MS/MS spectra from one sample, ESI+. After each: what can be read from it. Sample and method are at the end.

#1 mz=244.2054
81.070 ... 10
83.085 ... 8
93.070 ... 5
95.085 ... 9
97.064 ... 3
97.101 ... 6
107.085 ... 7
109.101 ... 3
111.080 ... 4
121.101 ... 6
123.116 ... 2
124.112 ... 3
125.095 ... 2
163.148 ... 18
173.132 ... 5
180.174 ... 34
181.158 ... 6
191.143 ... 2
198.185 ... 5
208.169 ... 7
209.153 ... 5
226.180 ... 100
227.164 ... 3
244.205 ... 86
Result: Best ion formula, uncertain: C17H26N+. Another ion of the same compound would help confirm this. Retention 203 s.

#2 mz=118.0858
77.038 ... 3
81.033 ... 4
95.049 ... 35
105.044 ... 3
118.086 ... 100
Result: Best ion formula, uncertain: C5H12NO2+. Retention 272 s.

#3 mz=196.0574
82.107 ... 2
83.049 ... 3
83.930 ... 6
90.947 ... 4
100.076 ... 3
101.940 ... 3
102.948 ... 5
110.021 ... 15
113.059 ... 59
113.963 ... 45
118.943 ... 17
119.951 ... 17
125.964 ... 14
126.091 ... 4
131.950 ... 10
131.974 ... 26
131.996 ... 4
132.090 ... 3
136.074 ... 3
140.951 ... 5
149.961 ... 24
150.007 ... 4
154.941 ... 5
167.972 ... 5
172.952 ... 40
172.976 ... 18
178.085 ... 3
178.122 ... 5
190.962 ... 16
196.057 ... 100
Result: Composition C7H11NNaO4+; not identified further. Another ion of the same compound would help confirm this. Much of the strong signal is not assigned to this ion. Retention 120 s.

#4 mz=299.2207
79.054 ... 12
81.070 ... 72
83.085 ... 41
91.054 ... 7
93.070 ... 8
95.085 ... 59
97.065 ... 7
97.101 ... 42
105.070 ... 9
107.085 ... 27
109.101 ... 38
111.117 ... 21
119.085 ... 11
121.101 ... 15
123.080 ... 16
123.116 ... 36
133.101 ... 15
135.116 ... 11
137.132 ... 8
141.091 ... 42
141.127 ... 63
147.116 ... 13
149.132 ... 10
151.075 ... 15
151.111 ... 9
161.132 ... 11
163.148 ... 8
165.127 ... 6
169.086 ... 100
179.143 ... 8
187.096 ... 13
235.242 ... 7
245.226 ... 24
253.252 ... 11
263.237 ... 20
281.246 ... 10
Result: Ion C17H31O4+, likely [M+H]+ of C17H30O4; structure open. Retention 333 s.
Assigned peaks: 79.054 C6H7+; 81.070 C6H9+; 83.085 C6H11+; 91.054 C7H7+; 93.070 C7H9+; 95.085 C7H11+; 97.065 C6H9O+; 97.101 C7H13+; 105.070 C8H9+ (loss of C9H22O4); 107.085 C8H11+ (loss of C9H20O4); 109.101 C8H13+ (loss of C9H18O4); 111.117 C8H15+ (loss of C9H16O4); 119.085 C9H11+ (loss of C8H20O4); 121.101 C9H13+ (loss of C8H18O4); 123.080 C8H11O+ (loss of C9H20O3); 123.116 C9H15+ (loss of C8H16O4); 133.101 C10H13+ (loss of C7H18O4); 135.116 C10H15+ (loss of C7H16O4); 137.132 C10H17+ (loss of C7H14O4); 141.091 C8H13O2+ (loss of C9H18O2); 141.127 C9H17O+ (loss of C8H14O3); 147.116 C11H15+ (loss of C6H16O4); 149.132 C11H17+ (loss of C6H14O4); 151.075 C9H11O2+ (loss of C8H20O2); 151.111 C10H15O+ (loss of C7H16O3); 161.132 C12H17+ (loss of C5H14O4); 163.148 C12H19+ (loss of C5H12O4); 165.127 C11H17O+ (loss of C6H14O3); 169.086 C9H13O3+ (loss of C8H18O); 179.143 C12H19O+ (loss of C5H12O3); 187.096 C9H15O4+ (loss of C8H16)

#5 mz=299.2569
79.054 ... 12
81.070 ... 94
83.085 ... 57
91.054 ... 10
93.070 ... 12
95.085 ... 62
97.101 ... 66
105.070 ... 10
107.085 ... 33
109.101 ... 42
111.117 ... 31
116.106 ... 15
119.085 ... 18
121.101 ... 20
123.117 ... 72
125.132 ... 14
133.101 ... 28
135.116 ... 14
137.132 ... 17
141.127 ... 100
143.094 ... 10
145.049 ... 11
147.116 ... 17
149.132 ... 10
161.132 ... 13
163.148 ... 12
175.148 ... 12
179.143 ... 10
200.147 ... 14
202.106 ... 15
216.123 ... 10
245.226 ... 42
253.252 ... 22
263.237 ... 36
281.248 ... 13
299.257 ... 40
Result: Ion C18H35O3+, likely [M+H]+ of C18H34O3; structure open. Retention 159 s.
Assigned peaks: 79.054 C6H7+; 81.070 C6H9+; 83.085 C6H11+; 91.054 C7H7+; 93.070 C7H9+; 95.085 C7H11+; 97.101 C7H13+; 105.070 C8H9+ (loss of C10H26O3); 107.085 C8H11+ (loss of C10H24O3); 109.101 C8H13+ (loss of C10H22O3); 111.117 C8H15+ (loss of C10H20O3); 119.085 C9H11+ (loss of C9H24O3); 121.101 C9H13+ (loss of C9H22O3); 123.117 C9H15+ (loss of C9H20O3); 125.132 C9H17+ (loss of C9H18O3); 133.101 C10H13+ (loss of C8H22O3); 135.116 C10H15+ (loss of C8H20O3); 137.132 C10H17+ (loss of C8H18O3); 141.127 C9H17O+ (loss of C9H18O2); 147.116 C11H15+ (loss of C7H20O3); 149.132 C11H17+ (loss of C7H18O3); 161.132 C12H17+ (loss of C6H18O3); 163.148 C12H19+ (loss of C6H16O3); 245.226 C18H29+ (loss of 3 H2O); 253.252 C17H33O+ (loss of CH2O2); 263.237 C18H31O+ (loss of 2 H2O); 299.257 precursor
Ranked candidates for C18H34O3 [M+H]+: 10-Oxooctadecanoic acid, CCCCCCCCC(=O)CCCCCCCCC(=O)O, p=0.13; FA 18:1+1O, CCCCCCCCC1OC1CCCCCCCC(=O)O, p=0.05; something else, p=0.82

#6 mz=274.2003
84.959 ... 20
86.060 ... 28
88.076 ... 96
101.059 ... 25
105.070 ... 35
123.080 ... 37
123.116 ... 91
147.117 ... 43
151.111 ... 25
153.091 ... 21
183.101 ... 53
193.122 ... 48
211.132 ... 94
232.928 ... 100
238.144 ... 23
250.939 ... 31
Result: Best ion formula, uncertain: C14H28NO4+. Another ion of the same compound would help confirm this. Retention 135 s.
Assigned peaks: 86.060 C4H8NO+ (loss of C10H20O3); 88.076 C4H10NO+ (loss of C10H18O3); 101.059 C5H9O2+ (loss of C9H19NO2); 105.070 C8H9+ (loss of C6H19NO4); 123.080 C8H11O+ (loss of C6H17NO3); 123.116 C9H15+ (loss of C5H13NO4); 147.117 C11H15+ (loss of C3H13NO4); 193.122 C12H17O2+ (loss of C2H11NO2); 211.132 C12H19O3+ (loss of C2H9NO)

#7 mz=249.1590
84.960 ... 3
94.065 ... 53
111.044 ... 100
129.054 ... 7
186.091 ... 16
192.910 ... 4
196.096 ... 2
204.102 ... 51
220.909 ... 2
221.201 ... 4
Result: Best ion formula, uncertain: C14H21N2O2+. Retention 150 s.
Assigned peaks: 94.065 C6H8N+ (loss of C8H13NO2); 111.044 C6H7O2+ (loss of C8H14N2); 186.091 C12H12NO+ (loss of C2H9NO); 204.102 C12H14NO2+ (loss of C2H7N)

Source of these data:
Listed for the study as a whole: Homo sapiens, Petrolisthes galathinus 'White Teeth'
Acquired on: Q Exactive
Method: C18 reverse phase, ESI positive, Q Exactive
Extract: methanol-water (1:1)
Study: phase2 1000 teeth
Tags: Teeth, Stains
Repository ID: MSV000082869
